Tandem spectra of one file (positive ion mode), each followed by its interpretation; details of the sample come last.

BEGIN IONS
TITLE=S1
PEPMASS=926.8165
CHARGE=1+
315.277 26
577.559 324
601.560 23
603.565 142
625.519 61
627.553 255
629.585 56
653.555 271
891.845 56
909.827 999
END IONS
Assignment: Best ion formula, uncertain: C59H108NO6+. Much of the strong signal is not assigned to this ion. Retention time: 28.0 min.

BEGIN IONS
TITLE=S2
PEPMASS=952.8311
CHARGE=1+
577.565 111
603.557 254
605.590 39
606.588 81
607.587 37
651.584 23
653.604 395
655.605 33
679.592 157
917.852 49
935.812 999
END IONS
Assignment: Best ion formula, uncertain: C61H110NO6+. A better scan would help confirm this. Retention time: 28.0 min.

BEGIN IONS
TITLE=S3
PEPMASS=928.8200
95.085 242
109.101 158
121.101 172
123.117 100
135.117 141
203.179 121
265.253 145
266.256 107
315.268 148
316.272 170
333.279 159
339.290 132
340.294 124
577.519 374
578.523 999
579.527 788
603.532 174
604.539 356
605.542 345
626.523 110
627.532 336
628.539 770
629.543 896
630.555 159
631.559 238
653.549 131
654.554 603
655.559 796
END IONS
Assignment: Best ion formula, uncertain: C59H108NO6+. The selected precursor is its M+2 isotope peak. Retention time: 28.0 min.

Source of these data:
Acquired on: LTQ Velos ETD
Preparation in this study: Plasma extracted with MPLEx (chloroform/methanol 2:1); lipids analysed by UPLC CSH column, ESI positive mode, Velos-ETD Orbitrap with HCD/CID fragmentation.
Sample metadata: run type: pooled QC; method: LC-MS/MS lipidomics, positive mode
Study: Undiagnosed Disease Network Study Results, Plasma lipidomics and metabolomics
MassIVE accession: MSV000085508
